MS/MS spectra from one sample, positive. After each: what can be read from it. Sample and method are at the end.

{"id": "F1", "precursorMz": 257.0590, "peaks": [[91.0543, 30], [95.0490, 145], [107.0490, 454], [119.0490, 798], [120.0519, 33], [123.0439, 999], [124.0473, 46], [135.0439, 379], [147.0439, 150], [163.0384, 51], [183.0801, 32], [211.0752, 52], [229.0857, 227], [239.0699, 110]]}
Tentative composition C10H13N2O4S+. Confidence 0.70. Observed at 7.1 min.
Peaks:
163.0384 C9H7O3+ (loss of CH6N2OS)
147.0439 C9H7O2+
135.0439 C8H7O2+
123.0439 C7H7O2+
119.0490 C8H7O+
107.0490 C7H7O+
95.0490 C6H7O+

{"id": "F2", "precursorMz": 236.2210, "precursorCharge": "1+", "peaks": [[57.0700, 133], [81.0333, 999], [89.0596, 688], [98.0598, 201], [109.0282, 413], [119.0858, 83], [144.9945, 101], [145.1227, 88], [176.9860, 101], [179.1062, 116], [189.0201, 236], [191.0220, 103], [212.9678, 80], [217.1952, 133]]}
Tentative composition C12H30NO3+. Observed at 7.1 min.

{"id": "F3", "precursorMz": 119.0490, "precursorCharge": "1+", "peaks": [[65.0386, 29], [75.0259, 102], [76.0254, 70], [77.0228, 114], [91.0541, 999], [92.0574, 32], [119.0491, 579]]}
Ion C8H7O+, likely [M+H]+ of C8H6O; structure open. Confidence 0.83. Observed at 7.0 min.
Ranked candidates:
Phenylacetic acid, O=C(O)Cc1ccccc1 as [M+H-H2O]+ (17%)
2-methylbicyclo[4.1.0]hepta-1,3,5-trien-7-one, Cc1cccc2c(=O)c12 as [M+H]+ (3%)
something else (80%)
Peaks:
119.0491 precursor
91.0541 C7H7+ (loss of CO)

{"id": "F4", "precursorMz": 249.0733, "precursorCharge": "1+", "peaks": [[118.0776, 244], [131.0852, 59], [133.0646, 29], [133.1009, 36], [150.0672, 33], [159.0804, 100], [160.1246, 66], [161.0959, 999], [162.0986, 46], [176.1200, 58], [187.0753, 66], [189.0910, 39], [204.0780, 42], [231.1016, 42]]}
Ion C11H14NaO5+, likely [M+Na]+ of C11H14O5; structure open. Class: Organooxygen compounds. This ion alone may not settle the call. Confidence 0.90. Observed at 7.3 min.
Peaks:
131.0852 C10H11+
118.0776 C9H10+•

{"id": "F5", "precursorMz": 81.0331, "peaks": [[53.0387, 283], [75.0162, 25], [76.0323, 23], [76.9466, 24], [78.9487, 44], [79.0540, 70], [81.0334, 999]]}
Tentative composition C5H5O+. Confidence 0.83. Observed at 7.1 min.
Peaks:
81.0334 precursor
53.0387 C4H5+ (loss of CO)

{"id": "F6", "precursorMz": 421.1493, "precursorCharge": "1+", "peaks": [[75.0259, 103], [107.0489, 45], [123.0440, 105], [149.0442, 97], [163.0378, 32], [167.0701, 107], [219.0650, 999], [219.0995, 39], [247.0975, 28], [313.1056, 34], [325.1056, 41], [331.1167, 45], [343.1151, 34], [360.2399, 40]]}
Tentative composition C21H25O9+. Confidence 0.86. Observed at 7.2 min.
Peaks:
331.1167 C18H19O6+ (loss of C3H6O3)
325.1056 C19H17O5+ (loss of C2H8O4)
219.0650 C12H11O4+
167.0701 C9H11O3+
149.0442 C5H9O5+
123.0440 C7H7O2+
107.0489 C7H7O+

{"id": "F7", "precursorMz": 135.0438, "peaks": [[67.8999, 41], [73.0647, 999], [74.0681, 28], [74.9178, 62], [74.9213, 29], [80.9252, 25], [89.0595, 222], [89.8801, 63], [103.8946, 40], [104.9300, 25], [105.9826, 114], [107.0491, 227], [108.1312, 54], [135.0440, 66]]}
Ion formula C8H7O2+; adduct and structure open. This ion alone may not settle the call. Much of the strong signal is not assigned to this ion. Observed at 7.0 min.

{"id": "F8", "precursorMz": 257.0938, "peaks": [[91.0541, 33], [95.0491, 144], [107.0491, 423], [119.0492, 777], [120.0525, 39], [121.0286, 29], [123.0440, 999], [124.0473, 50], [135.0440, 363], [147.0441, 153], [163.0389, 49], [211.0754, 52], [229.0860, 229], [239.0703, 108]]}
Low-mass fragments fit 123.0440 C7H7O2+, 107.0491 C7H7O+, 95.0491 C6H7O+. Candidate ion formulas, none certain: C12H18O4P+ (score 0.43, explains 68%). Observed at 7.1 min.

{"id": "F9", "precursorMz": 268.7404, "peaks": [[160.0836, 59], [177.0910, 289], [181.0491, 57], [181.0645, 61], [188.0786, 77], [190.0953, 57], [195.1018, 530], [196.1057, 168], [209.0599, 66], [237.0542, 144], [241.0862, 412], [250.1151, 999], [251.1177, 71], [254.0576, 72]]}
Unknown. Observed at 7.2 min.

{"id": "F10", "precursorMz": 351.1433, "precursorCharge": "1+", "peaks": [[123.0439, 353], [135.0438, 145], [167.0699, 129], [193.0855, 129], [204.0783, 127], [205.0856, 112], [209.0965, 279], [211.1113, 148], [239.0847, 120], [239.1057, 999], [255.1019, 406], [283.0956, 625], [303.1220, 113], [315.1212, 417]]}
Losses from the precursor: 2 H2O to 315.1212, C6H10O4 to 205.0856. Candidate ion formulas, none certain: C18H23O7+ (score 0.88, explains 96%). The first would be C18H22O7 as [M+H]+. Assuming C18H23O7+: main product ions: 315.1212 C18H19O5+, 303.1220 C17H19O5+, 283.0956 C17H15O4+, 255.1019 C16H15O3+, 239.1057 C16H15O2+, 211.1113 C15H15O+, 209.0965 C15H13O+, 205.0856 C12H13O3+, 193.0855 C11H13O3+, 167.0699 C9H11O3+, 135.0438 C8H7O2+, 123.0439 C7H7O2+. Observed at 7.2 min.

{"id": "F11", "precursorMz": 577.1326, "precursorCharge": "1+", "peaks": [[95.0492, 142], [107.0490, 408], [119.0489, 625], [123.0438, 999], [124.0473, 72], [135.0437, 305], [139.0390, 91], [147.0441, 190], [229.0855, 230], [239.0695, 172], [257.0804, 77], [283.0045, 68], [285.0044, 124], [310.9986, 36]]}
Low-mass fragments fit 139.0390 C7H7O3+, 123.0438 C7H7O2+, 107.0490 C7H7O+, 95.0492 C6H7O+. Observed at 7.0 min.

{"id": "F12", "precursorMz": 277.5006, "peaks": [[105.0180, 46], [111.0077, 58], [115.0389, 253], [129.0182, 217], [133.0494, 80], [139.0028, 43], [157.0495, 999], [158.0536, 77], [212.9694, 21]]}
Unknown. Observed at 7.2 min.

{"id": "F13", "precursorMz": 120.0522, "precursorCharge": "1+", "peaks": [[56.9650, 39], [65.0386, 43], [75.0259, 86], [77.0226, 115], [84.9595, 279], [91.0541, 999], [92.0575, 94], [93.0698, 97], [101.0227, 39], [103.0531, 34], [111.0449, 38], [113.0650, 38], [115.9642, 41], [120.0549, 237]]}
Tentative composition C8H7O+. The selected precursor is its M+1 isotope peak. Confidence 0.81. Observed at 7.1 min.

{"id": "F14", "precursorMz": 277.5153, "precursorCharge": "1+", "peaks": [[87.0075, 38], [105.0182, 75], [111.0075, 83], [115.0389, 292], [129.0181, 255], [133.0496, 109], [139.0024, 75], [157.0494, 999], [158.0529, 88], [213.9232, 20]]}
Not annotated. Observed at 7.2 min.

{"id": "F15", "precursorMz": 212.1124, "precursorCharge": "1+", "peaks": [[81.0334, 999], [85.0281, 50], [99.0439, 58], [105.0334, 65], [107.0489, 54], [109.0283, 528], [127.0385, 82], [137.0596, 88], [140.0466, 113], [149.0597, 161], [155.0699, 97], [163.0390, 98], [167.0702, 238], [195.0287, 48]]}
[M+NH4]+ of C7H14O6; probably Quebrachitol, COC1C(O)C(O)C(O)C(O)C1O or a near isomer. Confidence 0.73. Observed at 7.1 min.
Ranked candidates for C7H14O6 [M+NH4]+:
Quebrachitol, COC1C(O)C(O)C(O)C(O)C1O (36%)
5-(hydroperoxymethyl)cyclohexane-1,2,3,5-tetrol, OOCC1(O)CC(O)C(O)C(O)C1 (6%)
something else (58%)
Peaks:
140.0466 C7H8O3+•
127.0385 C6H7O3+ (loss of CH11NO3)
109.0283 C6H5O2+
105.0334 C7H5O+
99.0439 C5H7O2+
85.0281 C4H5O2+
81.0334 C5H5O+

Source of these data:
The study covers: Aspergillaceae sp., Meruliaceae sp.
Mass spectrometer: Q Exactive Plus
Extract: 50/50 methanol/water
Material: unwetted wood shavings
Study: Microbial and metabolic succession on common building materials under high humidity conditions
